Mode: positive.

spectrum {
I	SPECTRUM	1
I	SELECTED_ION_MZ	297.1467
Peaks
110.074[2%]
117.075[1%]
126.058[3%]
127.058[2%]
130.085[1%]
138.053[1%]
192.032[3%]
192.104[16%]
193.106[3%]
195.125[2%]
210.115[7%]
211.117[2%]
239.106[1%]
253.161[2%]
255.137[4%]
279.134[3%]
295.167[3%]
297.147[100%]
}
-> Composition C14H21N2O5+; not identified further. This scan alone may not settle the call. Eluted at 1.8 min.

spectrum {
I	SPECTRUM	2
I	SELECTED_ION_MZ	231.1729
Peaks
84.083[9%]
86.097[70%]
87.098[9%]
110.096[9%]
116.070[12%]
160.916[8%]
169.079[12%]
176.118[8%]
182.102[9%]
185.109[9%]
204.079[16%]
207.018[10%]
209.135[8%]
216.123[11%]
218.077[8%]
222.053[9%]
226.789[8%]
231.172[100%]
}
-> Composition C11H23N2O3+; not identified further. This scan alone may not settle the call. Eluted at 1.8 min.

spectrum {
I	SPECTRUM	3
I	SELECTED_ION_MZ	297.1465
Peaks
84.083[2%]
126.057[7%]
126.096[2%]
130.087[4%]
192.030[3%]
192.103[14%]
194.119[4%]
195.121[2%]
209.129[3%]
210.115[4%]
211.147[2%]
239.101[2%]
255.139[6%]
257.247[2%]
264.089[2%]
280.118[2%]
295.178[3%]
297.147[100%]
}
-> Composition C14H21N2O5+; not identified further. This scan alone may not settle the call. Eluted at 1.8 min.

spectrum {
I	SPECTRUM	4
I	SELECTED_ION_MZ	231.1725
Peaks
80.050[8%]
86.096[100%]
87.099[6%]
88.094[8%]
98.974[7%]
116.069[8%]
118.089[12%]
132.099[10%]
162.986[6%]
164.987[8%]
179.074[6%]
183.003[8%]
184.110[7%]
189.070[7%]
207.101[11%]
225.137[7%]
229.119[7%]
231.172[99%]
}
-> Ion C11H23N2O3+, likely [M+H]+ of C11H22N2O3; structure open. Class: Carboxylic acids and derivatives. This scan alone may not settle the call. (p = 0.89). Eluted at 1.8 min.
Peak formulas, by exact mass: 80.050 C5H6N+ | 86.096 C5H12N+ | 116.069 C5H10NO2+ | 231.172 C11H23N2O3+ precursor
Candidates for C11H22N2O3 [M+H]+, with the chance of each: CCCCNCC(=O)NC(C(=O)O)C(C)C, p=0.27 | Leucylvaline, CC(C)CC(N)C(=O)NC(C(=O)O)C(C)C, p=0.10 | H-Ile-Val-OH, CCC(C)C(N)C(=O)NC(C(=O)O)C(C)C, p=0.06 | Valylleucine, CC(C)CC(NC(=O)C(N)C(C)C)C(=O)O, p=0.03 | none of these, p=0.54

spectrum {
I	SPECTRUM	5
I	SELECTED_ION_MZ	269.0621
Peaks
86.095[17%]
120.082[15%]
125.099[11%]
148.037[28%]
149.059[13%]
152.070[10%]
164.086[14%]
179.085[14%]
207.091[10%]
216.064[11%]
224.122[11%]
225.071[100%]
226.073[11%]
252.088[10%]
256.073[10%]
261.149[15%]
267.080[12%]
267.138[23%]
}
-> Losses from the precursor: CO2 to 225.071. Eluted at 1.9 min.

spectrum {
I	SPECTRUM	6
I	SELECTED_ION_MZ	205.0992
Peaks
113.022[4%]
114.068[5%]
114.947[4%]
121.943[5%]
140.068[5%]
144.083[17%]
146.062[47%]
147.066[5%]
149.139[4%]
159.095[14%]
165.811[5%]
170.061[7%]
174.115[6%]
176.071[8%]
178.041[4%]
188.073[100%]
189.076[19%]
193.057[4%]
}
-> Composition C11H13N2O2+; not identified further. This scan alone may not settle the call. Eluted at 1.9 min.

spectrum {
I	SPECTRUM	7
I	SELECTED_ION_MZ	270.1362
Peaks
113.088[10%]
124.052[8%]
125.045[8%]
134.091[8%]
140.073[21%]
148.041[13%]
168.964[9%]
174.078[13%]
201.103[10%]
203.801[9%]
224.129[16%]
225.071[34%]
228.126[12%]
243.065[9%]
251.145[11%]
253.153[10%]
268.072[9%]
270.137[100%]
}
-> Losses from the precursor: C2H2O to 228.126, CH2O2 to 224.129. Eluted at 1.9 min.

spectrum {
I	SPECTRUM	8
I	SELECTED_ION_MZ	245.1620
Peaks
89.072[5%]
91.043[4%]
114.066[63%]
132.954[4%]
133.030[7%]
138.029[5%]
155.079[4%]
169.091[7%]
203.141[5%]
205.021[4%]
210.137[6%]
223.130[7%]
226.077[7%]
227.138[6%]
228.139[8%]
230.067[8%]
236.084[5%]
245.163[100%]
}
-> Ion C10H21N4O3+, likely [M+H]+ of C10H20N4O3; structure open. This scan alone may not settle the call. (p = 0.75). Eluted at 2.0 min.
Peak formulas, by exact mass: 89.072 C3H9N2O+ | 114.066 C4H8N3O+ | 245.163 C10H21N4O3+ precursor

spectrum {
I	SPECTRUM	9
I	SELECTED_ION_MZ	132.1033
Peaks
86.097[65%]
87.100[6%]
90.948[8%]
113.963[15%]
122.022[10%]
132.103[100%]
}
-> Best ion formula, uncertain: C6H14NO2+. Class: Carboxylic acids and derivatives. (p = 0.54). Eluted at 2.0 min.
Peak formulas, by exact mass: 86.097 C5H12N+ loss of CH2O2 | 132.103 C6H14NO2+ precursor
Candidates for C6H13NO2 [M+H]+, with the chance of each: Leucine, CC(C)CC(N)C(=O)O, p=0.34 | none of these, p=0.66

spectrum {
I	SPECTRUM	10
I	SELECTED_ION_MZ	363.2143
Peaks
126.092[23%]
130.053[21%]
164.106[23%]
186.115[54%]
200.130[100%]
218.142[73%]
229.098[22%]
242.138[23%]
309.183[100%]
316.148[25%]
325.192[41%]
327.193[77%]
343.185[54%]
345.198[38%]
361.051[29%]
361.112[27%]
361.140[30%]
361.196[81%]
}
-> Losses from the precursor: 2 H2O to 327.193, 3 H2O to 309.183. Eluted at 2.0 min.

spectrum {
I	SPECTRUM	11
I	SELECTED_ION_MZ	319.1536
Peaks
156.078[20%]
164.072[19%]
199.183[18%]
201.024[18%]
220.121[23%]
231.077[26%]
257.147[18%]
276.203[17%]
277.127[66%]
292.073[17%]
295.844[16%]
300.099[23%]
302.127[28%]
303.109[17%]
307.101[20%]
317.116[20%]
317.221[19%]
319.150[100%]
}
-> Best ion formula, uncertain: C14H19N6O3+. This scan alone may not settle the call. Eluted at 2.0 min.

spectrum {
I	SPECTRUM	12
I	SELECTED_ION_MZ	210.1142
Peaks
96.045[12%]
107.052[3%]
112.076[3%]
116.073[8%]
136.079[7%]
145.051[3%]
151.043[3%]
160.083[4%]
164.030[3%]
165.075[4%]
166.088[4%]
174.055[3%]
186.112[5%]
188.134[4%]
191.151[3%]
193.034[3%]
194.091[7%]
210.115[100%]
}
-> Composition C11H16NO3+; not identified further. This scan alone may not settle the call. Eluted at 2.0 min.

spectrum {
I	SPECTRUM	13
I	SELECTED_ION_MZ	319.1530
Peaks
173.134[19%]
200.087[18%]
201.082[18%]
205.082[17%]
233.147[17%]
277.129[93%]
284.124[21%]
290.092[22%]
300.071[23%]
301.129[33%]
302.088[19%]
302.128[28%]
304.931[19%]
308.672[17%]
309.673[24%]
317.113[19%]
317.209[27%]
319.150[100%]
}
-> Best ion formula, uncertain: C14H19N6O3+. This scan alone may not settle the call. Eluted at 2.1 min.

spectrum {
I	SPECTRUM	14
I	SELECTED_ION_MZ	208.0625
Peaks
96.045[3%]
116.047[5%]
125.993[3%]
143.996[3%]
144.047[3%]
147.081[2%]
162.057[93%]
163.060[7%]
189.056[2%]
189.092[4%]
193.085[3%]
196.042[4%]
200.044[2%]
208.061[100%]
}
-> Best ion formula, uncertain: C10H10NO4+. This scan alone may not settle the call. Eluted at 2.1 min.

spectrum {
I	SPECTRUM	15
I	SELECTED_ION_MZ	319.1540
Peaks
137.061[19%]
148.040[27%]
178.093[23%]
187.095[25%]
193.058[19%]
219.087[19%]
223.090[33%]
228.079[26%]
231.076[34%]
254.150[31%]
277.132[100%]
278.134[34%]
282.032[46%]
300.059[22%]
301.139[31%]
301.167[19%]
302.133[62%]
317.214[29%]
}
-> Best ion formula, uncertain: C14H19N6O3+. This scan alone may not settle the call. Eluted at 2.1 min.

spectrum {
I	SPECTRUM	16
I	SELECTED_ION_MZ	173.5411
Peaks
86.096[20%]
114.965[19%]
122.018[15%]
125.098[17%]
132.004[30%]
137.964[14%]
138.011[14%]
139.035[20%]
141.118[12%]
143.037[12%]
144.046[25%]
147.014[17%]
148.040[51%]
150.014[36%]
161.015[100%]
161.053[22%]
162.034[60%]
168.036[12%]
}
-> No confident match or formula. Eluted at 2.1 min.

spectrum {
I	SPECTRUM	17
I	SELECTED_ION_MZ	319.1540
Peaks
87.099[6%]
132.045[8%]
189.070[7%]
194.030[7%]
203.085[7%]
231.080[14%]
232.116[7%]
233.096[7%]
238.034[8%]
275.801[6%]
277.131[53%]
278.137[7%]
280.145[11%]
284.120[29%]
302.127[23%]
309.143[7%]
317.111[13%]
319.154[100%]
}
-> Best ion formula, uncertain: C14H19N6O3+. This scan alone may not settle the call. Eluted at 2.1 min.

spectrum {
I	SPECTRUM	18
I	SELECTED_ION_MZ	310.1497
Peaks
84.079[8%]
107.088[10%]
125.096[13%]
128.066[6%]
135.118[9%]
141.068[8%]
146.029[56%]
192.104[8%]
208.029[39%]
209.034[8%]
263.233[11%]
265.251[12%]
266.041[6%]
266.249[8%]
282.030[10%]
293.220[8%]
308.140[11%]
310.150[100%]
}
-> Best ion formula, uncertain: C16H24NO3S+. This scan alone may not settle the call. Eluted at 2.2 min.

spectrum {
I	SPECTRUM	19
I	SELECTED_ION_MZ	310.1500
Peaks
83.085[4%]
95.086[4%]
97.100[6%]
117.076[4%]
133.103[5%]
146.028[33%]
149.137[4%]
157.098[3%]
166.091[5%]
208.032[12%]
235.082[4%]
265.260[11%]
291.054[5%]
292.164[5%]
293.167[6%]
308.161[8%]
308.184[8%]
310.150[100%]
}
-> Best ion formula, uncertain: C16H24NO3S+. This scan alone may not settle the call. Eluted at 2.2 min.

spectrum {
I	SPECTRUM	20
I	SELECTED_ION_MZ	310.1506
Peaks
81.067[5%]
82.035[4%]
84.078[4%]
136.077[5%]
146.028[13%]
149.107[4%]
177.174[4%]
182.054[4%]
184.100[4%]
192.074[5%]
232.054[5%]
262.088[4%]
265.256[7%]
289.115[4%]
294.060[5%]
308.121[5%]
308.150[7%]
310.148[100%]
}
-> Best ion formula, uncertain: C16H24NO3S+. This scan alone may not settle the call. Eluted at 2.2 min.

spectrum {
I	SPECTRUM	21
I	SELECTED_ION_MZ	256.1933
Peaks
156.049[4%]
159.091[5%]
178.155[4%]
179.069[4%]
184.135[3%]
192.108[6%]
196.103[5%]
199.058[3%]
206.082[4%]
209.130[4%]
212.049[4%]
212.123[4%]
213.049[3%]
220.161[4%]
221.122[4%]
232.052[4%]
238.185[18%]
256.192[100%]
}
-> Best ion formula, uncertain: C14H26NO3+. This scan alone may not settle the call. Eluted at 2.2 min.

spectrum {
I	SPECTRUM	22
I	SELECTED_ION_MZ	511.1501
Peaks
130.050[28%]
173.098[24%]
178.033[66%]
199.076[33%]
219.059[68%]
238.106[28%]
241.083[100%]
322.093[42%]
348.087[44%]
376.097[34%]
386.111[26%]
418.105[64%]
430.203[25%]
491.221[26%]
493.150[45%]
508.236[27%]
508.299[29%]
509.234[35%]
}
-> Best ion formula, uncertain: C27H24N2NaO7+. This ion alone may not settle the call. (p = 0.65). Eluted at 2.2 min.
Peak formulas, by exact mass: 130.050 C5H8NO3+ | 199.076 C13H11O2+ | 322.093 C15H16NO7+

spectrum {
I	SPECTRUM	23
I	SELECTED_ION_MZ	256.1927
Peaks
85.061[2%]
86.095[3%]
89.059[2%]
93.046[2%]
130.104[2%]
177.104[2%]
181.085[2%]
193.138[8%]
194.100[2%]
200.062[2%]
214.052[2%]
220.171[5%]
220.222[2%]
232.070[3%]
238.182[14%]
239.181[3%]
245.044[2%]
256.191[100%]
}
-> Best ion formula, uncertain: C14H26NO3+. This scan alone may not settle the call. Eluted at 2.2 min.

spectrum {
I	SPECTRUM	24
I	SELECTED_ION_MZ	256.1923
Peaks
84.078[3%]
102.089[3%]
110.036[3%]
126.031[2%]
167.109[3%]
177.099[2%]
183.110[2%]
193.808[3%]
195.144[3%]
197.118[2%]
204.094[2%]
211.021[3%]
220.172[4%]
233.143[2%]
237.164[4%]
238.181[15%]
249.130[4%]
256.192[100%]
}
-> Best ion formula, uncertain: C14H26NO3+. This scan alone may not settle the call. Eluted at 2.2 min.

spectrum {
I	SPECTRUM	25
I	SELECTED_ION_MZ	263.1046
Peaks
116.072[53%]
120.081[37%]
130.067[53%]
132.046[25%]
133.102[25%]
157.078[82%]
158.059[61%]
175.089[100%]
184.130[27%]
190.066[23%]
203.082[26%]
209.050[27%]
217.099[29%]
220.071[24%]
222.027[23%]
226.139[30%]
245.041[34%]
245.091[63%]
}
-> Best ion formula, uncertain: C13H15N2O4+. This scan alone may not settle the call. Eluted at 2.3 min.

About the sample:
Sample origin: Mus musculus
Instrument: maXis
Preparation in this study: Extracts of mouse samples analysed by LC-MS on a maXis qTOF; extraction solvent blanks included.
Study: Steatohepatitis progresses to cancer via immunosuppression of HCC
Tags: HCC, NAFLD, NASH
